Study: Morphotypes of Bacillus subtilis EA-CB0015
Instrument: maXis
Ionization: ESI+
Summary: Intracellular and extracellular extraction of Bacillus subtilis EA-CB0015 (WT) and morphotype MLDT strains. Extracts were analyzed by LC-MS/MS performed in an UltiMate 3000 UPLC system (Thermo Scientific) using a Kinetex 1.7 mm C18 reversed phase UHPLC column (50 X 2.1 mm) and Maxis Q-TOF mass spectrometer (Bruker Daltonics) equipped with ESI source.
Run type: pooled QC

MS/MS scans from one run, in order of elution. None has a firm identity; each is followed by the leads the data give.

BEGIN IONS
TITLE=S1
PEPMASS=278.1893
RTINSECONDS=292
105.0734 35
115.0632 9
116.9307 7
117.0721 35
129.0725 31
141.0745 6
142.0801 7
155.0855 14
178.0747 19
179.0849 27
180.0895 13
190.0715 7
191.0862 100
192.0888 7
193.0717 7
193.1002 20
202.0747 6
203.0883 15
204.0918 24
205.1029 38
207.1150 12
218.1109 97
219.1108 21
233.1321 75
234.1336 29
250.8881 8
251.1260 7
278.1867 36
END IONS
Ion formula C20H24N+; adduct and structure open. Class: Dibenzocycloheptenes. This scan alone may not settle the call. Confidence 0.98.
Peaks: 233.1321 C18H17+ (C2H7N lost); 205.1029 C16H13+ (C4H11N lost); 193.1002 C15H13+ (C5H11N lost); 191.0862 C15H11+ (C5H13N lost); 179.0849 C14H11+ (C6H13N lost); 155.0855 C12H11+

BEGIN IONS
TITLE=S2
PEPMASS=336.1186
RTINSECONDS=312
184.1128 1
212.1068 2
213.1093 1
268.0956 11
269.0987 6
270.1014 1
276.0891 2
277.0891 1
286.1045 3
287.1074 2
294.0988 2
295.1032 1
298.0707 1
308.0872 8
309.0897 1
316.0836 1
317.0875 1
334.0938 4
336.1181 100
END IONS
Mass differences fit C2H4 to 308.0872. Ranked ion formulas (unconfirmed): C16H19FN3O2S+, score 0.54; C16H22N3OS2+, score 0.20. Top candidate: [M+H]+ of C16H18FN3O2S. Assuming C16H19FN3O2S+: fragment formulas: 308.0872 C14H15FN3O2S+, 294.0988 C15H17FNO2S+, 286.1045 C12H17FN3O2S+. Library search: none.

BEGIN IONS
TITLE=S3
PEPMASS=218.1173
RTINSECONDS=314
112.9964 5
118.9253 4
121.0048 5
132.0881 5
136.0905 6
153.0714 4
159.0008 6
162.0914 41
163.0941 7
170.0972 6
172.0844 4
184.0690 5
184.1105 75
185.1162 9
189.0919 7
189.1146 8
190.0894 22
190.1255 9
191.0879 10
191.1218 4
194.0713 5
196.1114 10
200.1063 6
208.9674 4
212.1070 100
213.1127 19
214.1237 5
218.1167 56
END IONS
Ion formula C13H16NO2+; adduct and structure open. This scan alone may not settle the call.

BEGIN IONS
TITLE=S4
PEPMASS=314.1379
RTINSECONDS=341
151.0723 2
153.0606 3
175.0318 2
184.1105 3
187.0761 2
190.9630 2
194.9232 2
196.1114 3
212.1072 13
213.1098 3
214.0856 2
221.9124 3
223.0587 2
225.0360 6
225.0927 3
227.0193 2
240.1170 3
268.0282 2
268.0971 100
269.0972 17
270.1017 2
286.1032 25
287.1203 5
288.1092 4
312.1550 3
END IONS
[M+H]+ of C18H19NO4, probably Coumarin 314, CCOC(=O)c1cc2cc3c4c(c2oc1=O)CCCN4CCC3. Class: Coumarins and derivatives. This scan alone may not settle the call. Confidence 0.89.
Chance of each structure for C18H19NO4 [M+H]+: Coumarin 314, CCOC(=O)c1cc2cc3c4c(c2oc1=O)CCCN4CCC3 89%; other 11%
Peaks: 268.0971 C16H14NO3+ (C2H6O lost); 212.1072 C14H14NO+

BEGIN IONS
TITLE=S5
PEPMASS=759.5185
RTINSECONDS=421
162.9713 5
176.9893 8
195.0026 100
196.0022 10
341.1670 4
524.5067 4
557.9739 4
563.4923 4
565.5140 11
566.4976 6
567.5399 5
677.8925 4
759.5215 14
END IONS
Ion formula probably C39H77NaO10P+.
Peaks: 759.5215 C39H77NaO10P+ (precursor); 567.5399 C36H71O4+; 195.0026 C3H9NaO6P+

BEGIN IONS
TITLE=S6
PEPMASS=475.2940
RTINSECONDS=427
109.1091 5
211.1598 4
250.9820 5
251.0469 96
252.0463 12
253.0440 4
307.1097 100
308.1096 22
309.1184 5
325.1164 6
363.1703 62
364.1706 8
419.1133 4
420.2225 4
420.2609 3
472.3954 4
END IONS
C28H44O4P+; most likely C28H43O4P as [M+H]+. No structure assigned. Class: Organic phosphoric acids and derivatives. Confidence 0.88.
Chance of each structure for C28H43O4P [M+H]+: bis(2,4-ditert-butylphenyl) hydrogen phosphate, CC(C)(C)c1ccc(OP(=O)(O)Oc2ccc(C(C)(C)C)cc2C(C)(C)C)c(C(C)(C)C)c1 30%; bis(2,6-ditert-butylphenyl) hydrogen phosphate, CC(C)(C)c1cccc(C(C)(C)C)c1OP(=O)(O)Oc1c(C(C)(C)C)cccc1C(C)(C)C 7%; CC(C)(C)CC(C)(C)c1ccc(OP(=O)(O)Oc2ccc(C(C)(C)CC(C)(C)C)cc2)cc1 4%; bis(3,5-ditert-butylphenyl) hydrogen phosphate, CC(C)(C)c1cc(OP(=O)(O)Oc2cc(C(C)(C)C)cc(C(C)(C)C)c2)cc(C(C)(C)C)c1 3%; other 56%
Peaks: 363.1703 C20H28O4P+; 307.1097 C16H20O4P+; 251.0469 C12H12O4P+

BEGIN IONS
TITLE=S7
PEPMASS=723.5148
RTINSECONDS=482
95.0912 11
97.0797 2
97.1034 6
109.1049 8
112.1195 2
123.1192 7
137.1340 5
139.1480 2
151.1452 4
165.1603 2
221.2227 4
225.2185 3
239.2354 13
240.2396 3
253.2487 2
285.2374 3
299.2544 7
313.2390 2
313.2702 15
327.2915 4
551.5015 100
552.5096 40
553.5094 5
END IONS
Ion formula probably C38H76O10P+.
Peaks: 137.1340 C10H17+

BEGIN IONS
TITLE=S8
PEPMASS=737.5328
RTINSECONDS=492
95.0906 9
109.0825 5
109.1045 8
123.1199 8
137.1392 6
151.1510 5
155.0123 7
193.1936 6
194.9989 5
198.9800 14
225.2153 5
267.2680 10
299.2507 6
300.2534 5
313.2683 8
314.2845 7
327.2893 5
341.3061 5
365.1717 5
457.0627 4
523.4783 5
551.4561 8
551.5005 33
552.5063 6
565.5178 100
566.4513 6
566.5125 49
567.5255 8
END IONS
C39H78O10P+; most likely C39H77O10P as [M+H]+. No structure assigned. Class: Glycerophospholipids. Confidence 0.75.
Peaks: 565.5178 C36H69O4+; 523.4783 C33H63O4+; 365.1717 C16H30O7P+; 341.3061 C21H41O3+; 327.2893 C20H39O3+; 267.2680 C18H35O+; 198.9800 C7H4O5P+

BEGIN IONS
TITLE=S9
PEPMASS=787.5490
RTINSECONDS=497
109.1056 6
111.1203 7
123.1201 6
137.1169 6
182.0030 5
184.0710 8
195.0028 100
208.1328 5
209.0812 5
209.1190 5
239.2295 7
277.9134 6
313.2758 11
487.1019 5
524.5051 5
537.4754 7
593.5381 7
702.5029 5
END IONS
C41H81NaO10P+; most likely C41H81O10P as [M+Na]+. No structure assigned. Confidence 0.79.
Peaks: 313.2758 C19H37O3+; 209.1190 C12H17O3+; 209.0812 C11H13O4+; 195.0028 C3H9NaO6P+

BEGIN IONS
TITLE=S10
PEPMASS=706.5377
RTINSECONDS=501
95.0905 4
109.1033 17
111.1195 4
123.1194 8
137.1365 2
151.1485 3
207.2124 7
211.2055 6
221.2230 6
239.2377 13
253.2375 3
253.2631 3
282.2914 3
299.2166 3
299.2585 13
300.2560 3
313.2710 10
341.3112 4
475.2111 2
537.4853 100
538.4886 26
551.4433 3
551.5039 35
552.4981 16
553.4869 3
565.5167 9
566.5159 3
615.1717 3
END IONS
C38H77NO8P+; most likely C38H76NO8P as [M+H]+. No structure assigned. Class: Glycerophospholipids. Confidence 0.92.
Chance of each structure for C38H76NO8P [M+H]+: PE-NMe2(16:0/15:0), CCCCCCCCCCCCCCCC(=O)OCC(COP(=O)(O)OCCN(C)C)OC(=O)CCCCCCCCCCCCCC 7%; PE-NMe2(15:0/16:0), CCCCCCCCCCCCCCCC(=O)OC(COC(=O)CCCCCCCCCCCCCC)COP(=O)(O)OCCN(C)C 5%; CCCCCCCCCCCCCCCC(=O)OC(COC(=O)CCCCCCCCCCCCCC)COP(=O)(O)OCCCCN 3%; other 85%
Peaks: 565.5167 C36H69O4+; 552.4981 C34H66NO4+; 551.5039 C35H67O4+; 299.2585 C18H35O3+; 239.2377 C16H31O+; 211.2055 C14H27O+; 207.2124 C15H27+

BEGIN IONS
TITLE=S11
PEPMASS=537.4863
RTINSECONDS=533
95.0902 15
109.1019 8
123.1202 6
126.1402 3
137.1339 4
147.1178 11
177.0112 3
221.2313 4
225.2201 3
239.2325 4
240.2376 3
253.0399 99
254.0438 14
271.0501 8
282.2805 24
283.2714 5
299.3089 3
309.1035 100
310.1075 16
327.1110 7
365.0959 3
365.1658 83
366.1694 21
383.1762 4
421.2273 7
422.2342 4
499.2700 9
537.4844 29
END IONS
By mass alone: 147.1178 C11H15+, 109.1019 C8H13+. No confident formula. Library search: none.

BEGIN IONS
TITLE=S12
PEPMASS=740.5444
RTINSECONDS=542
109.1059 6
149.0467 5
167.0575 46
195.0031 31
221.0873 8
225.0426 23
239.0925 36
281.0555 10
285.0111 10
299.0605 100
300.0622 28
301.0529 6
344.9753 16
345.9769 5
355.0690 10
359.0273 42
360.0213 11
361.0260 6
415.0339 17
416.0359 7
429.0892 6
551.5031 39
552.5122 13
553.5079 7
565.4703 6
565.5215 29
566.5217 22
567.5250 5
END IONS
Ion formula probably C38H79NO10P+. This scan alone may not settle the call.

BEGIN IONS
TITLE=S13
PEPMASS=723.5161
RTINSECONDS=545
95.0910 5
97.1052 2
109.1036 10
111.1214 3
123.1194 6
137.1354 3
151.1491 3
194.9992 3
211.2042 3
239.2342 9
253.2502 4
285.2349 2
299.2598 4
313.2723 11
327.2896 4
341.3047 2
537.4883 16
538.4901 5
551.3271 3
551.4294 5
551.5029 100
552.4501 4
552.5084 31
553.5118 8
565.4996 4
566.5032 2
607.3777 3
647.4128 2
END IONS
Ion formula probably C38H76O10P+.
Peaks: 551.5029 C35H67O4+; 537.4883 C34H65O4+; 327.2896 C20H39O3+; 313.2723 C19H37O3+; 299.2598 C18H35O3+

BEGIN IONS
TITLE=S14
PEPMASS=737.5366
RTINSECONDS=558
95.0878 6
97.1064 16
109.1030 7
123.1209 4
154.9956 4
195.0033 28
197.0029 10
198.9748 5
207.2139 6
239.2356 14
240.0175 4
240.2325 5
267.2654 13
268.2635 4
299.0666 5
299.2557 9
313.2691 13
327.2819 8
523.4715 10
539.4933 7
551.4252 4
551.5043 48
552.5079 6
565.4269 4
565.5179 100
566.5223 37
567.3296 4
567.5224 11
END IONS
Ion formula probably C39H78O10P+.
Peaks: 567.3296 C27H52O10P+; 565.5179 C36H69O4+; 565.4269 C30H62O7P+; 551.5043 C35H67O4+; 523.4715 C33H63O4+; 299.0666 C13H16O6P+; 239.2356 C16H31O+

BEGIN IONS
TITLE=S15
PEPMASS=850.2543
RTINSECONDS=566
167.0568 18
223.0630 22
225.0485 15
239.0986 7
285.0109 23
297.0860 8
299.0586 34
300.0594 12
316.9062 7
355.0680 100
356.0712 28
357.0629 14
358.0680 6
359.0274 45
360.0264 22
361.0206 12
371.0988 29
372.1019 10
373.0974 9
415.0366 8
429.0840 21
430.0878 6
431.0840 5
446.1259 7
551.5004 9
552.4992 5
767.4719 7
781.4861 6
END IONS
Likely siloxane background ion. Confidence 0.95.

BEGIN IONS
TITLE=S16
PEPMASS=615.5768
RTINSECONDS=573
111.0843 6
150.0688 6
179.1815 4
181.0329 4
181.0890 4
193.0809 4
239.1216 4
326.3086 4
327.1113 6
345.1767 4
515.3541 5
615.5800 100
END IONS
Ion formula C38H76N2NaO2+; adduct and structure open. This ion alone may not settle the call.

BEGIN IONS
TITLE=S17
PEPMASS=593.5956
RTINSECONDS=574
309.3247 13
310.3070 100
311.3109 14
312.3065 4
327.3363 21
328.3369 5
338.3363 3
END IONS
Ion formula C38H77N2O2+; adduct and structure open. This scan alone may not settle the call. Much of the strong signal is not assigned to this ion.

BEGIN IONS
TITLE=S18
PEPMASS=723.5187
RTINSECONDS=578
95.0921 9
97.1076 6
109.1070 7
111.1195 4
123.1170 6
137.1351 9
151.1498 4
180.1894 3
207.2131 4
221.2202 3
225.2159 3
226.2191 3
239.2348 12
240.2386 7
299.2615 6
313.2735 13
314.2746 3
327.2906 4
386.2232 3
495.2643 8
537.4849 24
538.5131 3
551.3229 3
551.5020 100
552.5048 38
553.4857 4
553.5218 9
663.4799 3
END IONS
Ion formula probably C38H76O10P+.
Peaks: 553.5218 C35H69O4+; 551.5020 C35H67O4+; 313.2735 C19H37O3+; 299.2615 C18H35O3+; 207.2131 C15H27+; 123.1170 C9H15+

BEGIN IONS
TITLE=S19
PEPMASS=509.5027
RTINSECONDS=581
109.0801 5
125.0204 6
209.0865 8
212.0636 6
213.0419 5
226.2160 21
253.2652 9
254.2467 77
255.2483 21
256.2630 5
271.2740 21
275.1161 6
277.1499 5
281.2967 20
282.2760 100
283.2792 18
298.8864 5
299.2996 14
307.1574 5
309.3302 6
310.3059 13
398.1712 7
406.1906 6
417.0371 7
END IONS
Ion formula probably C32H65N2O2+. This scan alone may not settle the call. Much of the strong signal is not assigned to this ion.
